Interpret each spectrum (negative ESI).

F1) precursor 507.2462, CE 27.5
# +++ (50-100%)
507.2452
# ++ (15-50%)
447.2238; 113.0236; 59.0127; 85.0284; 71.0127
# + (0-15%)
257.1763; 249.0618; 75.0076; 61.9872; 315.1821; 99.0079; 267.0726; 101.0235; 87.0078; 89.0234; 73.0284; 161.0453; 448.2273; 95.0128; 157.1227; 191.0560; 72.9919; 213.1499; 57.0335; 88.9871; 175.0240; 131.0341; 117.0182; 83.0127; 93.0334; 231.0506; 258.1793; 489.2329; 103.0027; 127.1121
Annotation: Ion formula C23H39O12-; adduct and structure open.

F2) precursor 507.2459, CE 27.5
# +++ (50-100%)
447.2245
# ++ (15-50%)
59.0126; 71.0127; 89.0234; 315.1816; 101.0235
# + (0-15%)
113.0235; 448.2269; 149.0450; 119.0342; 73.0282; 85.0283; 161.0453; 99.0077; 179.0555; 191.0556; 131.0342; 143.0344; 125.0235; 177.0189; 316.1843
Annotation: Losses from the precursor: C2H4O2 to 447.2245. Ranked ion formulas (unconfirmed): C24H35N4O8- (score 0.14, explains 95%). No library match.

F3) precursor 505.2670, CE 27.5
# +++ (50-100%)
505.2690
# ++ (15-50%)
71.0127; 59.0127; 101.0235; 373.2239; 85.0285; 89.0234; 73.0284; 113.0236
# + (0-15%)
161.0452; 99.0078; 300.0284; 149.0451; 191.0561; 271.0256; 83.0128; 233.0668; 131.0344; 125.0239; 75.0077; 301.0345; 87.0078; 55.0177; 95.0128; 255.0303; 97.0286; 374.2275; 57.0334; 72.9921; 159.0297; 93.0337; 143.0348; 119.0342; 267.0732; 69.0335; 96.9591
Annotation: Ranked ion formulas (unconfirmed): C25H37N4O7- (score 0.11, explains 93%). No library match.

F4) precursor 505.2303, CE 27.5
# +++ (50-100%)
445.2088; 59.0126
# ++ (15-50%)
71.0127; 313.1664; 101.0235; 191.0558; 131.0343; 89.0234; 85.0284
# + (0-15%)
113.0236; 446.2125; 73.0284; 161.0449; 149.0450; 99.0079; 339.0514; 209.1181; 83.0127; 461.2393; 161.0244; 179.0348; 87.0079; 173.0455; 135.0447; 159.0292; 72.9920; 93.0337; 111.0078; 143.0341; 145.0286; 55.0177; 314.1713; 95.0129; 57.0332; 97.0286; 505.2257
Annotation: Losses from the precursor: C2H4O2 to 445.2088. Ranked ion formulas (unconfirmed): C24H33N4O8- (score 0.14, explains 90%). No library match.

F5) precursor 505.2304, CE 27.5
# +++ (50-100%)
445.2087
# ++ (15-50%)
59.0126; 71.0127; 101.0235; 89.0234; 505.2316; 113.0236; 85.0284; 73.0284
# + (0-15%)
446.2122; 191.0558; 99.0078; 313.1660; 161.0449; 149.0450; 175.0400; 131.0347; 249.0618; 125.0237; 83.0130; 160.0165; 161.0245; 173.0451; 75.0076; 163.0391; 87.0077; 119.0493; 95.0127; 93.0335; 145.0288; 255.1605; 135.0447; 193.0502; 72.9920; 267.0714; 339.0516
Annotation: Ranked ion formulas (unconfirmed): C24H33N4O8- (score 0.15, explains 95%). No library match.

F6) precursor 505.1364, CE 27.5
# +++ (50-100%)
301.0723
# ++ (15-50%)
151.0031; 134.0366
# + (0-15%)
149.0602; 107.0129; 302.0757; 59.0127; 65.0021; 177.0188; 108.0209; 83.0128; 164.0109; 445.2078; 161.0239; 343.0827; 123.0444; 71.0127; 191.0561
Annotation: Ranked ion formulas (unconfirmed): C25H21N4O8- (score 0.11, explains 90%). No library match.

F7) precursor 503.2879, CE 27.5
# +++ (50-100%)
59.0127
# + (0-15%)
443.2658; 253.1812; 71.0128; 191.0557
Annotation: Ranked ion formulas (unconfirmed): C26H39N4O6- (score 0.13, explains 90%). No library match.

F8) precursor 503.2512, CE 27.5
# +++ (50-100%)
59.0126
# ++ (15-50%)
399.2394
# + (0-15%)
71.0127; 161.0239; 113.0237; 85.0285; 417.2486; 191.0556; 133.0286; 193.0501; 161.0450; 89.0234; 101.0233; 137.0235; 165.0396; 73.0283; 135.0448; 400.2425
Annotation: Ranked ion formulas (unconfirmed): C25H35N4O7- (score 0.17, explains 94%). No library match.

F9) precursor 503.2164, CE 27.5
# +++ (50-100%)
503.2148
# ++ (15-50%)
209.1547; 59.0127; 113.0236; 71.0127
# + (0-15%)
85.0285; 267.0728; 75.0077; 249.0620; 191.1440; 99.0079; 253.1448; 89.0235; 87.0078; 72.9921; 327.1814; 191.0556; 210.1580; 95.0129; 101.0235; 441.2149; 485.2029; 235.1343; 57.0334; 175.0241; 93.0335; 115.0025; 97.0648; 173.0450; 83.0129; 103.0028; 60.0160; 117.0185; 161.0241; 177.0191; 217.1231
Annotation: No confident formula. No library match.

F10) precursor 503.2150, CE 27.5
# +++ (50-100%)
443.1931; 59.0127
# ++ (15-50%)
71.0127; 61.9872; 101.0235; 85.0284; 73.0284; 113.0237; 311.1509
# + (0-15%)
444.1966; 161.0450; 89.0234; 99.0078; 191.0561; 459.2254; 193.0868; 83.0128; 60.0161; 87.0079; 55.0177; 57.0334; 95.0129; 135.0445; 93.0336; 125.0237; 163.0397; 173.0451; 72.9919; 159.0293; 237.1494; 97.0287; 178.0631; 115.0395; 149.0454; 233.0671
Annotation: Ranked ion formulas (unconfirmed): C24H31N4O8- (score 0.11, explains 85%). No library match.

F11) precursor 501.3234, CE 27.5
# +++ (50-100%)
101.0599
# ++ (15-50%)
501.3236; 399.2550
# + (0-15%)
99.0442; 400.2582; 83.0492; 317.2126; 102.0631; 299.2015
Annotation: Ion formula C30H45O6-; adduct and structure open.

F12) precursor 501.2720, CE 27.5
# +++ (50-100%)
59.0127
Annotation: Ranked ion formulas (unconfirmed): C26H37N4O6- (score 0.12, explains 93%). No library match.

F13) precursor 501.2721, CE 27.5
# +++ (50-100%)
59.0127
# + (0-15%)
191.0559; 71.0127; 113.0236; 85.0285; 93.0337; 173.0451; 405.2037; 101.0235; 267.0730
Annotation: Ranked ion formulas (unconfirmed): C26H37N4O6- (score 0.18, explains 92%). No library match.

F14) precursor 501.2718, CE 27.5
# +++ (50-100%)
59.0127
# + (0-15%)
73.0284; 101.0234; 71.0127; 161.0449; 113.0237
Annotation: Ranked ion formulas (unconfirmed): C26H37N4O6- (score 0.16, explains 95%). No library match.

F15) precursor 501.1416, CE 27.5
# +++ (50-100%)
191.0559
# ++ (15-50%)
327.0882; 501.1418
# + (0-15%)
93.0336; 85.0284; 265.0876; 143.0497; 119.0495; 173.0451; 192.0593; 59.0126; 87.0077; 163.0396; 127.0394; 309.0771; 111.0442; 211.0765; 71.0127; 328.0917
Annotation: C25H25O11-; most likely C25H26O11 as [M-H]-. No structure assigned. Estimated probability 0.89.
Peaks: 143.0497 C10H7O- | 173.0451 C7H9O5- | 191.0559 C7H11O6- | 265.0876 C17H13O3- | 327.0882 C18H15O6- | 501.1418 C25H25O11- (precursor)
Possible structures for C25H26O11 [M-H]- (probability): O=C(O)C1C(c2ccc(O)cc2)C(C(=O)OC2CC(O)(C(=O)O)CC(O)C2O)C1c1ccc(O)cc1 (in silico) (0.15) | not listed (0.85)

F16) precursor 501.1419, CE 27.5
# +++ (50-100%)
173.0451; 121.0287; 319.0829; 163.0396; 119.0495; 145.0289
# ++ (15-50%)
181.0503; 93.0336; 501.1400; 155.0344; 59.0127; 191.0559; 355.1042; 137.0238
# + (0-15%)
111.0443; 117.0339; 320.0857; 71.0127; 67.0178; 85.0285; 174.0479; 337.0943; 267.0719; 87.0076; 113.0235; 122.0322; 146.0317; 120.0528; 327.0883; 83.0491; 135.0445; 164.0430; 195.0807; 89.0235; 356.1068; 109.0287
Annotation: Ranked ion formulas (unconfirmed): C26H21N4O7- (score 0.14, explains 96%). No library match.

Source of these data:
Study organism: Solidago canadensis
Acquired on: Q Exactive
Dataset: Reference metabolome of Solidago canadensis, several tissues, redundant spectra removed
